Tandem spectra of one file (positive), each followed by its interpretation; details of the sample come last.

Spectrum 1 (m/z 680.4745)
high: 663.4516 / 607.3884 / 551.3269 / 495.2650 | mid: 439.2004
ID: [M+NH4]+ of C42H63O4P; probably Tris(2,4-di-tert-butylphenyl)phosphate, CC(C)(C)c1ccc(OP(=O)(Oc2ccc(C(C)(C)C)cc2C(C)(C)C)Oc2ccc(C(C)(C)C)cc2C(C)(C)C)c(C(C)(C)C)c1 or a near isomer. (p = 0.78). It comes off at 12.0 min.
Fragment ions: 663.4516 C42H64O4P+ (loss of NH3); 607.3884 C38H56O4P+ (loss of C4H11N); 551.3269 C34H48O4P+ (loss of C8H19N); 495.2650 C30H40O4P+ (loss of C12H27N)
Chance of each structure for C42H63O4P [M+NH4]+: Tris(2,4-di-tert-butylphenyl)phosphate, CC(C)(C)c1ccc(OP(=O)(Oc2ccc(C(C)(C)C)cc2C(C)(C)C)Oc2ccc(C(C)(C)C)cc2C(C)(C)C)c(C(C)(C)C)c1 0.36; tris(3,5-ditert-butylphenyl) phosphate, CC(C)(C)c1cc(OP(=O)(Oc2cc(C(C)(C)C)cc(C(C)(C)C)c2)Oc2cc(C(C)(C)C)cc(C(C)(C)C)c2)cc(C(C)(C)C)c1 0.04; something else 0.60

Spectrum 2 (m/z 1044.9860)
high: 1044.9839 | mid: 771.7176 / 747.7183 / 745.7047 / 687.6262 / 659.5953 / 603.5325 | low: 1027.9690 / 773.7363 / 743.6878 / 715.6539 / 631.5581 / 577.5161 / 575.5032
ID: The ion is C67H130NO6+. (p = 1.00). It comes off at 12.2 min.
Fragment ions: 1044.9839 C67H130NO6+ precursor; 773.7363 C51H97O4+; 745.7047 C49H93O4+; 743.6878 C49H91O4+; 687.6262 C45H83O4+; 659.5953 C43H79O4+; 603.5325 C39H71O4+; 575.5032 C37H67O4+

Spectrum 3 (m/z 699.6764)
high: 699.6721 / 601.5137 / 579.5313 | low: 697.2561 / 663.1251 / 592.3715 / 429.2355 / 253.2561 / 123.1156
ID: Likely inorganic or metal-containing ion. (p = 0.80). It comes off at 12.5 min.

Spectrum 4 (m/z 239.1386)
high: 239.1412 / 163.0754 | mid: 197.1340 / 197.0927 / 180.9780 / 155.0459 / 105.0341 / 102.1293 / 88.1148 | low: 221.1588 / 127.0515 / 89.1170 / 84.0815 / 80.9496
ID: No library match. No formula scored well. Precursor loses C3H6 to 197.0927. Low-mass fragments fit 84.0815 C5H10N+. It comes off at 12.9 min.

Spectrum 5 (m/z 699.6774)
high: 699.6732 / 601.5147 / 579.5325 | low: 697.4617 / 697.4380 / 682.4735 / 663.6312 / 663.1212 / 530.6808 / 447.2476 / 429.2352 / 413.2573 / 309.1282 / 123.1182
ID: Likely inorganic or metal-containing ion. (p = 0.80). It comes off at 13.8 min.

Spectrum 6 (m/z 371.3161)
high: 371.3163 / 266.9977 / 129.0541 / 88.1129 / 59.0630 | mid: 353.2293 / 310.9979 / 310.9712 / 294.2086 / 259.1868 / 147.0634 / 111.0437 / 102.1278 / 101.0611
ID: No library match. No formula scored well. Low-mass fragments fit 102.1278 C6H16N+, 88.1129 C5H14N+. It comes off at 15.0 min.

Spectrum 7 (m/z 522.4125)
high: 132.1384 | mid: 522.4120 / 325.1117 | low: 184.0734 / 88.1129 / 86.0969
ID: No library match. Formula candidates: C31H56NO5+ 0.49. Low-mass fragments fit 132.1384 C7H18NO+. It comes off at 15.6 min.

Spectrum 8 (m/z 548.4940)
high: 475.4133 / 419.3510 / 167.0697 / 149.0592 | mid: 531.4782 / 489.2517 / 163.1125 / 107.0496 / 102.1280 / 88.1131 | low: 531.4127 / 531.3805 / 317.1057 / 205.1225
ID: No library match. No formula scored well. Low-mass fragments fit 163.1125 C11H15O+, 107.0496 C7H7O+, 102.1280 C6H16N+, 88.1131 C5H14N+. It comes off at 15.7 min.

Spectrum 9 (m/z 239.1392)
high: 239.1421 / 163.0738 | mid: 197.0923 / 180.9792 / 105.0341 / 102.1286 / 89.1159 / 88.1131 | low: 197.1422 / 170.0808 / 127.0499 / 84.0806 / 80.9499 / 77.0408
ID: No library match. No formula scored well. Precursor loses C3H6 to 197.0923. Low-mass fragments fit 127.0499 C5H7N2O2+, 102.1286 C6H16N+, 88.1131 C5H14N+, 84.0806 C5H10N+. It comes off at 15.7 min.

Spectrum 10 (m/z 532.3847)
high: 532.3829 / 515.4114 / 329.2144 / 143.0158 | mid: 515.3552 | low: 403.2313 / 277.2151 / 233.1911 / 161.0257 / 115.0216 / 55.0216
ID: Ion formula probably C28H54NO8+. It comes off at 17.1 min.

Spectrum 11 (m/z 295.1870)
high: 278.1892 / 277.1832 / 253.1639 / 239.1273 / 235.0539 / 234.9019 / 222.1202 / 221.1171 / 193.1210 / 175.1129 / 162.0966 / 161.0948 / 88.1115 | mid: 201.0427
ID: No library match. No formula scored well. Low-mass fragments fit 88.1115 C5H14N+. It comes off at 17.5 min.

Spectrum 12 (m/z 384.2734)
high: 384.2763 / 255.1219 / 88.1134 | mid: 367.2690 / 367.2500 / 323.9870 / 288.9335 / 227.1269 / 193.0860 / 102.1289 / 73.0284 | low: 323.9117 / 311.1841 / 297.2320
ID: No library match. No formula scored well. Precursor loses NH3 to 367.2500. Low-mass fragments fit 73.0284 C3H5O2+. It comes off at 17.7 min.

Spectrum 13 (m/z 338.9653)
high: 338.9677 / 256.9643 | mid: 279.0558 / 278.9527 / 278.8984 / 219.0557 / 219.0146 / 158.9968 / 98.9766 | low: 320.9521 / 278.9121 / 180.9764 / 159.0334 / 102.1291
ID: Likely inorganic or metal-containing ion. (p = 0.80). It comes off at 17.8 min.

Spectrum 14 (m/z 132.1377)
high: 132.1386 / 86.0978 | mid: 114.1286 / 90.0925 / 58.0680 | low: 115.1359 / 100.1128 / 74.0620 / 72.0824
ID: The ion is C7H18NO+. A better scan would help confirm this. It comes off at 17.8 min.

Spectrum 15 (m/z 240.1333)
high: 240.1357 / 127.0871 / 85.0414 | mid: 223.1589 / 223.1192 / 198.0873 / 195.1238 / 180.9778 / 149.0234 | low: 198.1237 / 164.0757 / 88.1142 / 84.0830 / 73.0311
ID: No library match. No formula scored well. Precursor loses C2H2O to 198.1237, C3H6 to 198.0873. Low-mass fragments fit 127.0871 C6H11N2O+. It comes off at 17.9 min.

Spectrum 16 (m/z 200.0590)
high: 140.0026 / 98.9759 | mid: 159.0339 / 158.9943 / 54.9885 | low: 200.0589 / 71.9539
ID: Likely calcium adduct ion: CaC7H14NO3+. (p = 0.58). It comes off at 18.0 min.

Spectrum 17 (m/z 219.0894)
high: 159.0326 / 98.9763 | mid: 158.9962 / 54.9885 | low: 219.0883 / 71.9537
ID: Likely metal adduct ion. (p = 0.71). It comes off at 18.0 min.

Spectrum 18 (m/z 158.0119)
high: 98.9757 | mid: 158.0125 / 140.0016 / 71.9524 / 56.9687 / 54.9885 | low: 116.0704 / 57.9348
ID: Likely inorganic or metal-containing ion. (p = 0.80). It comes off at 18.0 min.

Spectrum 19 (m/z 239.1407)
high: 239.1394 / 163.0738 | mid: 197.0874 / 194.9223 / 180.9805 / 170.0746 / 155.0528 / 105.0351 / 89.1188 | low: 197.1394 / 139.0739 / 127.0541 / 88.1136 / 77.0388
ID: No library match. No formula scored well. Low-mass fragments fit 77.0388 C6H5+. It comes off at 18.1 min.

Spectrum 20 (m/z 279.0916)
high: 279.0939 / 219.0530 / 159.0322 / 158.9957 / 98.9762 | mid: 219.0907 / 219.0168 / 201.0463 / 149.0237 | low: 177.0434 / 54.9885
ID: Likely metal adduct ion. (p = 0.62). It comes off at 18.1 min.

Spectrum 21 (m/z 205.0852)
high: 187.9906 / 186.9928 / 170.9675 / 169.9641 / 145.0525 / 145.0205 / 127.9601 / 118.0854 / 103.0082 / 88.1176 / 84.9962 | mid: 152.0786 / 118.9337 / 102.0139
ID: Ion formula probably C12H13O3+. The call may need more than this one scan. Much of the strong signal is not assigned to this ion. It comes off at 18.1 min.

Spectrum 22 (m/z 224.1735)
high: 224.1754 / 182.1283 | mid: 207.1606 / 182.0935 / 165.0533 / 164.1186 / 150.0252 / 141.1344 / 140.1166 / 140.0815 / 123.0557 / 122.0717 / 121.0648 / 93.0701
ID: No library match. No formula scored well. Precursor loses C3H6 to 182.1283. Low-mass fragments fit 140.0815 C6H10N3O+. It comes off at 18.1 min.

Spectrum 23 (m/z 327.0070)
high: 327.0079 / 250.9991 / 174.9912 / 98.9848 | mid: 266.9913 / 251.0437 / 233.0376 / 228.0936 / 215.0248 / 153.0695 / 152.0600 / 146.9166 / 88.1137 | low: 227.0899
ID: C9H19Cl3O4P+; most likely C9H18Cl3O4P as [M+H]+. No structure assigned. It comes off at 18.1 min.

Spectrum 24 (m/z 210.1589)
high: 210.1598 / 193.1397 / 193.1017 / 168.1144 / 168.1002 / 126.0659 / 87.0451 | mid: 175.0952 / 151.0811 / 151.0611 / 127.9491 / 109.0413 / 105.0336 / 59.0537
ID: Ion formula probably C11H20N3O+. A better scan would help confirm this. It comes off at 18.1 min.

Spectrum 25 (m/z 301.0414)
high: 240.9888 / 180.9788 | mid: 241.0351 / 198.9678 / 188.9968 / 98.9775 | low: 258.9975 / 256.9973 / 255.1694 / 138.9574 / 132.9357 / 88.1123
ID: Likely inorganic or metal-containing ion. (p = 0.80). It comes off at 18.2 min.

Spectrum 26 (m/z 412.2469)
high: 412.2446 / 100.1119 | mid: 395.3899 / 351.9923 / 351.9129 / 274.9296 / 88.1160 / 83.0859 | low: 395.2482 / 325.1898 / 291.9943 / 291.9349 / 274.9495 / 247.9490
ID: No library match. Formula candidates: C25H34NO4+ 0.27. Low-mass fragments fit 100.1119 C6H14N+, 83.0859 C6H11+. It comes off at 18.2 min.

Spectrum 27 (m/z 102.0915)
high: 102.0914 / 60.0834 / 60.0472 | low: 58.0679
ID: Ion formula probably C5H12NO+. It comes off at 18.2 min.

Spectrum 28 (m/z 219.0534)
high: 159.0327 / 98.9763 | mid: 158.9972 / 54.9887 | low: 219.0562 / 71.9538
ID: Likely metal adduct ion. (p = 0.60). It comes off at 18.2 min.

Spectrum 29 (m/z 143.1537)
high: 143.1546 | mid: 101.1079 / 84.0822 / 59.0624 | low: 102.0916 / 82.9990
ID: C8H19N2+; most likely C8H18N2 as [M+H]+. No structure assigned. It comes off at 18.2 min.

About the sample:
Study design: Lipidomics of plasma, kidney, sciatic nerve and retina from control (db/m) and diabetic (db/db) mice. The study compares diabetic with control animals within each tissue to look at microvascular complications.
Run type: pooled QC
Title: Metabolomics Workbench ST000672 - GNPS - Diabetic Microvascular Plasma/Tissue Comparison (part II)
Keywords: Metabolomics Workbench, ST000672, MS analysis
